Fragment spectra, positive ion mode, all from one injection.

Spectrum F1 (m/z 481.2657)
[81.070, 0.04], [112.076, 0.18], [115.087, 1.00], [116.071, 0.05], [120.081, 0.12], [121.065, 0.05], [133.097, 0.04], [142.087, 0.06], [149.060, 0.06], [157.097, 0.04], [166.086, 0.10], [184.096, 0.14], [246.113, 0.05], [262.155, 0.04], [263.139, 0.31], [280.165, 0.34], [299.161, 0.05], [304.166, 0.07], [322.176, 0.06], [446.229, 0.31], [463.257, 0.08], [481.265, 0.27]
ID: Fragments with one fitting formula: 142.087 C7H12NO2+, 121.065 C8H9O+, 120.081 C8H10N+, 115.087 C5H11N2O+, 112.076 C6H10NO+. Candidate ion formulas, none certain: C23H37N4O7+, score 0.36. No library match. RT = 179 s

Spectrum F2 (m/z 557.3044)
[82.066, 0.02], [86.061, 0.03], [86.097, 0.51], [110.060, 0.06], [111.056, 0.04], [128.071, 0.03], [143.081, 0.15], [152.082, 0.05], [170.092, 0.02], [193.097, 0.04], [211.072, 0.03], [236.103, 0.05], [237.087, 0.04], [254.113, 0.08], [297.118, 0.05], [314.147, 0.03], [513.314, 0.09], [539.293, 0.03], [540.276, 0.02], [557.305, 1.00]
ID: Fragments with one fitting formula: 143.081 C6H11N2O2+, 128.071 C6H10NO2+, 111.056 C5H7N2O+, 110.060 C6H8NO+, 86.097 C5H12N+, 86.061 C4H8NO+. Candidate ion formulas, none certain: C23H41N8O8+, score 0.20. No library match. RT = 187 s

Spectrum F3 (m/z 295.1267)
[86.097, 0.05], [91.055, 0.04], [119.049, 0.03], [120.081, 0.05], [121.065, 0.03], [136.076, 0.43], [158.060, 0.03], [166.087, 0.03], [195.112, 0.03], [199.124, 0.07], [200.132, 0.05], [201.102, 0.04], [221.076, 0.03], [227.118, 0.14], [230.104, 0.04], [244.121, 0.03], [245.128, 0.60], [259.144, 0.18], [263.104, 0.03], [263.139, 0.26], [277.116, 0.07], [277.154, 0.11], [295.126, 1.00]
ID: Composition C12H20N2NaO5+; not identified further. Another ion of the same compound would help confirm this. RT = 177 s

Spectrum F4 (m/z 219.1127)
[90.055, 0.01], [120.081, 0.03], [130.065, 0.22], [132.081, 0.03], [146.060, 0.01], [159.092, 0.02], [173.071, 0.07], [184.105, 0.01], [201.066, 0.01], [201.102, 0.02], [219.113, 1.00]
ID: [M+H]+ of C12H14N2O2; a weak lead is 2-(1H-indol-3-ylmethylamino)propanoic acid, CC(NCc1c[nH]c2ccccc12)C(=O)O or something close to it. Estimated probability 0.52. RT = 179 s.
Ranked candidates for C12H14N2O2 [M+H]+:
- 2-(1H-indol-3-ylmethylamino)propanoic acid, CC(NCc1c[nH]c2ccccc12)C(=O)O (15%)
- none of these (85%)
Peak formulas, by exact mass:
- 90.055: C3H8NO2+
- 120.081: C8H10N+ loss of C4H5NO2
- 130.065: C9H8N+ loss of C3H7NO2
- 132.081: C9H10N+ loss of C3H5NO2
- 146.060: C9H8NO+ loss of C3H7NO
- 159.092: C10H11N2+ loss of C2H4O2
- 173.071: C10H9N2O+ loss of C2H6O
- 201.102: C12H13N2O+ loss of H2O
- 219.113: C12H15N2O2+ (precursor)

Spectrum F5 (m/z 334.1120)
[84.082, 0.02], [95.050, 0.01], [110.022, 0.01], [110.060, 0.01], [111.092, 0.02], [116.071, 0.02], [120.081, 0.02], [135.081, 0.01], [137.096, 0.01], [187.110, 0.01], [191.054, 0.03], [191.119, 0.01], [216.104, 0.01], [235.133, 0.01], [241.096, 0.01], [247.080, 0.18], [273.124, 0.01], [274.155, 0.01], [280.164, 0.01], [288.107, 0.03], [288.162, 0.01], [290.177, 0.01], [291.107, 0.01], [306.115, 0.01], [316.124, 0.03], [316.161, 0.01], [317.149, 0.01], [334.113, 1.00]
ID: Best ion formula, uncertain: C12H17N5NaO5+. Estimated probability 0.64. RT = 190 s.
Peak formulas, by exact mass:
- 84.082: C5H10N+
- 95.050: C6H7O+
- 110.022: C3H5NNaO2+
- 110.060: C6H8NO+
- 111.092: C6H11N2+
- 116.071: C5H10NO2+
- 120.081: C8H10N+
- 135.081: C9H11O+
- 137.096: C9H13O+
- 191.054: C6H8N4NaO2+
- 191.119: C11H15N2O+
- 247.080: C9H12N4NaO3+ loss of C3H5NO2
- 288.107: C11H15N5NaO3+ loss of CH2O2
- 291.107: C11H16N4NaO4+ loss of HNCO
- 334.113: C12H17N5NaO5+ (precursor)

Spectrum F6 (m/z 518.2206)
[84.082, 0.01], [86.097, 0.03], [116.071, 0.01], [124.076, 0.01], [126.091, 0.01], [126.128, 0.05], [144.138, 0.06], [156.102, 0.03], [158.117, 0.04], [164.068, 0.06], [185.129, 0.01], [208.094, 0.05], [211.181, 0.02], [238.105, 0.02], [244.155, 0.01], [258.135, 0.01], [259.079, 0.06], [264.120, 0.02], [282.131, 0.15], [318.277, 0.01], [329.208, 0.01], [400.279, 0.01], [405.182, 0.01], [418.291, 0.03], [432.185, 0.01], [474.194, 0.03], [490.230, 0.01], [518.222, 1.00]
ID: Fragments with one fitting formula: 156.102 C8H14NO2+, 144.138 C8H18NO+, 126.128 C8H16N+, 126.091 C7H12NO+, 124.076 C7H10NO+, 116.071 C5H10NO2+, 86.097 C5H12N+. Formula: undetermined. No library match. RT = 182 s

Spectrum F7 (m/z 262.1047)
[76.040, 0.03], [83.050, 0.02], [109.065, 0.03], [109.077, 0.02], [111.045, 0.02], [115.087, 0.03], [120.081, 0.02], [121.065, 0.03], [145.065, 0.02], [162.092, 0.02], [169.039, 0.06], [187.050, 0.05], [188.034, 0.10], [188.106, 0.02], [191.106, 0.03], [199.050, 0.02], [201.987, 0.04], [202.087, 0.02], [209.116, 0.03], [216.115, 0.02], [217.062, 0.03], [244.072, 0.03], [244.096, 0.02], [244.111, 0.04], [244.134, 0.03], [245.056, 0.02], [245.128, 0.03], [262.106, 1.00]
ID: Fragments with one fitting formula: 121.065 C8H9O+, 120.081 C8H10N+, 115.087 C5H11N2O+, 111.045 C6H7O2+, 109.065 C7H9O+, 76.040 C2H6NO2+. Formula: undetermined. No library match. RT = 177 s

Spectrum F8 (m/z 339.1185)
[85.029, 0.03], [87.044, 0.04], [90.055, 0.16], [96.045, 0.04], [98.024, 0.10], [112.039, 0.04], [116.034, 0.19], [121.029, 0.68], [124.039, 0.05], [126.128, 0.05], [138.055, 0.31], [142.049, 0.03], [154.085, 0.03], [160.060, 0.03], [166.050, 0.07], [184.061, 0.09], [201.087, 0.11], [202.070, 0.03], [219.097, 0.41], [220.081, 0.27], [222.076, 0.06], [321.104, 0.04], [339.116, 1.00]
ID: Fragments with one fitting formula: 138.055 C7H8NO2+, 126.128 C8H16N+, 124.039 C6H6NO2+, 116.034 C4H6NO3+, 112.039 C5H6NO2+, 98.024 C4H4NO2+, 96.045 C5H6NO+, 90.055 C3H8NO2+, 87.044 C4H7O2+, 85.029 C4H5O2+. Formula: undetermined. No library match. RT = 179 s

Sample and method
Source given for the study: environmental samples
Acquired on: Q Exactive
Study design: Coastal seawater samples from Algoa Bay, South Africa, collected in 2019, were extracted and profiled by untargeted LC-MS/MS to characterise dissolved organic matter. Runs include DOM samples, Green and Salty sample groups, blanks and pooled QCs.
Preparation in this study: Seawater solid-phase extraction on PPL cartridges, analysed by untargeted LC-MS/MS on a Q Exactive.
Extract: PPL solid-phase extraction
Material: coastal sea water DOM
Data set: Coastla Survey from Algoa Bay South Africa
